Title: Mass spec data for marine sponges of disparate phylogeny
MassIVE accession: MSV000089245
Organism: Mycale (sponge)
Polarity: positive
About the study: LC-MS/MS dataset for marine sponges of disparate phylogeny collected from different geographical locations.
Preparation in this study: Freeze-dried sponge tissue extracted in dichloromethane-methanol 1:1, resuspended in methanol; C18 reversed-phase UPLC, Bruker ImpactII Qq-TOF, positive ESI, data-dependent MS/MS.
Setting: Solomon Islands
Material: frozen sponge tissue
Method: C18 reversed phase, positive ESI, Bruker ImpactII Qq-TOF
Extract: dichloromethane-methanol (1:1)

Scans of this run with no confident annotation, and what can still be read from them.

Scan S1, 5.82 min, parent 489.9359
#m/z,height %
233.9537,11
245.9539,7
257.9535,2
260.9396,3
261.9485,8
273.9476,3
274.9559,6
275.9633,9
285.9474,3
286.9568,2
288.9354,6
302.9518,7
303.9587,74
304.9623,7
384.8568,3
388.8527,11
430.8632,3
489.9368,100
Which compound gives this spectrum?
Reads as inorganic or metal-containing ion.

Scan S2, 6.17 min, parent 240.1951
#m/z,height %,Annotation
194.1897,41,C13H24N+
195.1943,5,
208.1875,15,
222.1855,19,C14H24NO+
231.1906,18,
240.1956,100,precursor
Best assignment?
Ion formula probably C14H26NO2+.

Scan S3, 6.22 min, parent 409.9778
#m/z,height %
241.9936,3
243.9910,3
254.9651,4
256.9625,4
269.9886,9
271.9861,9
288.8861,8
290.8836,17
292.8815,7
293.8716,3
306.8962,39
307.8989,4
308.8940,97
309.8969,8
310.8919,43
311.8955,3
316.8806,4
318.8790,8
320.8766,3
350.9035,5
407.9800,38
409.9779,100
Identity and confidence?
Reads as inorganic or metal-containing ion.

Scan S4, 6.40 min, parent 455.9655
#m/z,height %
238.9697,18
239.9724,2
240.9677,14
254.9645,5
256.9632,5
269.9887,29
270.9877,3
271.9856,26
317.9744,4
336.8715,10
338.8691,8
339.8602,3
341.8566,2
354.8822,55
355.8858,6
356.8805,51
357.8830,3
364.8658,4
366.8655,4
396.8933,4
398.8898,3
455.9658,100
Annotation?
Reads as inorganic or metal-containing ion.

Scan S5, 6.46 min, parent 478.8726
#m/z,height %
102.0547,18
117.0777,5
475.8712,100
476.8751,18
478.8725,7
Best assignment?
Reads as inorganic or metal-containing ion.

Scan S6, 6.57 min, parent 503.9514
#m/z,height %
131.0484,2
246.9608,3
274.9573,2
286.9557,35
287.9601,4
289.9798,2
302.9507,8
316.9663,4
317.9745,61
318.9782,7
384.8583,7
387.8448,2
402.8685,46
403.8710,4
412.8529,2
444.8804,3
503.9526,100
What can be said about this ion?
Reads as inorganic or metal-containing ion.

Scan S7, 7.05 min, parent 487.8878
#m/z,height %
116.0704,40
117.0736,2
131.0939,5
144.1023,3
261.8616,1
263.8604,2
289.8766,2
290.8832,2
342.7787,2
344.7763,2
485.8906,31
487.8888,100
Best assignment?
Small ions: 144.1023 C7H14NO2+, 116.0704 C5H10NO2+. No formula scored well. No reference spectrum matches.

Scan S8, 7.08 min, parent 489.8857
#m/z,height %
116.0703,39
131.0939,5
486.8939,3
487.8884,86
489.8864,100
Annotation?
Reads as inorganic or metal-containing ion.

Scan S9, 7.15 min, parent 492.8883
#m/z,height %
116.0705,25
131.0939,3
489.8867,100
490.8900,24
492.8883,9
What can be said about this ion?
Reads as inorganic or metal-containing ion.

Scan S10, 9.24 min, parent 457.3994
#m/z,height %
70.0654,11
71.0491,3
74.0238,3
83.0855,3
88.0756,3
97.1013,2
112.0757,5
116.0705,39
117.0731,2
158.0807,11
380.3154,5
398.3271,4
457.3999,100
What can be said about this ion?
Losses from the precursor: C3H9N to 398.3271. Formula candidates: C26H53N2O4+ 0.75. The first would be C26H52N2O4 as [M+H]+. Assuming C26H53N2O4+: main product ions: 398.3271 C23H44NO4+, 380.3154 C23H42NO3+, 158.0807 C7H12NO3+, 116.0705 C5H10NO2+, 112.0757 C6H10NO+, 97.1013 C7H13+, 88.0756 C4H10NO+, 83.0855 C6H11+, 74.0238 C2H4NO2+, 71.0491 C4H7O+, 70.0654 C4H8N+. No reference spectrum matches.

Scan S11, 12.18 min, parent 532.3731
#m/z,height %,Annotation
86.0966,9,C5H12N+
104.1071,60,C5H14NO+
105.1097,4,
146.9815,9,C2H5NaO4P+
184.0734,4,
232.0381,3,
256.0030,3,
373.6882,2,
395.1981,5,
473.3002,25,C23H47NaO6P+
474.3028,4,
529.3641,10,
529.8667,8,
530.3679,4,
532.3735,100,
Annotation?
Probably LPC O-18:0, C26H56NO6P, as [M+Na]+.

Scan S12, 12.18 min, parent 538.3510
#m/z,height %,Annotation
86.0967,11,C5H12N+
104.1070,100,C5H14NO+
105.1103,5,
124.9988,6,C2H6O4P+
184.0732,32,C5H15NO4P+
208.0731,8,C7H15NO4P+
226.0847,14,C7H17NO5P+
231.0401,4,
232.0383,39,
241.0444,19,
254.9568,5,
256.0039,6,
258.1088,5,
355.3186,4,
373.6877,6,
395.1974,12,
395.7012,4,
492.3801,11,
510.3914,5,
536.4075,12,
536.8486,51,
538.3517,60,precursor
Which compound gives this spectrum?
A weak lead: LPC 18:1;O, C26H52NO8P, [M+H]+.

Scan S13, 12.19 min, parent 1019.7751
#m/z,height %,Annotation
104.1070,63,C5H14NO+
105.1106,3,
184.0731,5,C5H15NO4P+
510.3926,100,
511.3957,30,
512.3973,4,
1019.7779,24,precursor
Which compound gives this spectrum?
Ion formula probably C52H113N2O12P2+.

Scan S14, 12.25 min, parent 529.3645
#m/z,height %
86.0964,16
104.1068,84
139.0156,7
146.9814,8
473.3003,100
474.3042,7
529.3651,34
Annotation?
Small ions: 104.1068 C5H14NO+, 86.0964 C5H12N+. Often a marker: 104.1068 (choline), 86.0964 (leucine or isoleucine immonium); isomers are possible. No formula scored well. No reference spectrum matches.

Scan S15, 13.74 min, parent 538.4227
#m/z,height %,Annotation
86.0965,17,C5H12N+
104.1070,100,C5H14NO+
105.1104,7,
124.9998,21,C2H6O4P+
166.0629,6,C5H13NO3P+
184.0734,48,C5H15NO4P+
538.4227,88,precursor
Annotation?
C28H61NO6P+; most likely C28H60NO6P as [M+H]+. No structure assigned. Likely class: Glycerophospholipids.

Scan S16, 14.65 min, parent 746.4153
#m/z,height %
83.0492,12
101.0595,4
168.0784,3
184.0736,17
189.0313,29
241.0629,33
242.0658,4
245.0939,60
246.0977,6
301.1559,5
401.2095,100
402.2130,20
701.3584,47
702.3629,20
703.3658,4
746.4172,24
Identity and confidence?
Losses from the precursor: C2H7N to 701.3584. Small ions: 83.0492 C5H7O+. No formula scored well. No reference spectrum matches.

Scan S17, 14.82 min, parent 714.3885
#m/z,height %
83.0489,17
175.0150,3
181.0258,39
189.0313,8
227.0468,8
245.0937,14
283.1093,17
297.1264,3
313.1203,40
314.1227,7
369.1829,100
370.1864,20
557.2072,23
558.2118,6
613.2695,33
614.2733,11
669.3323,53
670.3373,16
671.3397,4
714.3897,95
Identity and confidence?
Losses from the precursor: C2H7N to 669.3323. Small ions: 83.0489 C5H7O+. No formula scored well. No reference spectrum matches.

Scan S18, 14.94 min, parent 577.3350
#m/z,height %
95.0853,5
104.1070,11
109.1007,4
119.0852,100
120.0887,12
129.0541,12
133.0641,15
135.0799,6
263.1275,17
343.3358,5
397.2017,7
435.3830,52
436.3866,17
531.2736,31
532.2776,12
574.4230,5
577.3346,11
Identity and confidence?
Small ions: 119.0852 C9H11+, 104.1070 C5H14NO+. No formula scored well. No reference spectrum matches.

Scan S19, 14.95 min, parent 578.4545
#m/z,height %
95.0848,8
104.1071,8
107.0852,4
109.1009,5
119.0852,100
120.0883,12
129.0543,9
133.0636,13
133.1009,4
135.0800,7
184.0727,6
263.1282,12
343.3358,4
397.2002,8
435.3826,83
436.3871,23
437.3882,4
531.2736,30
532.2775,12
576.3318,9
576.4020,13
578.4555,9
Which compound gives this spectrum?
Small ions: 119.0852 C9H11+, 104.1071 C5H14NO+, 95.0848 C7H11+. No formula scored well. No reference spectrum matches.

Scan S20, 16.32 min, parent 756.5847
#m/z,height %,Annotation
124.9984,4,
168.0778,13,C5H15NO3P+
184.0726,100,C5H15NO4P+
185.0754,4,
756.5884,6,precursor
Best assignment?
Ion formula probably C43H83NO7P+.

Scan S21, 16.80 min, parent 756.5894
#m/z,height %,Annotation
104.1062,5,C5H14NO+
109.1007,6,C8H13+
124.9992,4,
149.0956,8,C10H13O+
168.0782,13,C5H15NO3P+
184.0730,100,C5H15NO4P+
185.0760,5,
756.5924,8,precursor
Best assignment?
The ion is C43H83NO7P+. Likely class: Glycerophospholipids. A better scan would help confirm this.

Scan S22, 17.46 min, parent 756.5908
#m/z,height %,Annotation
104.1072,11,C5H14NO+
168.0779,15,C5H15NO3P+
184.0727,100,C5H15NO4P+
756.5883,5,precursor
Which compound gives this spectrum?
Ion formula probably C43H83NO7P+. A better scan would help confirm this.
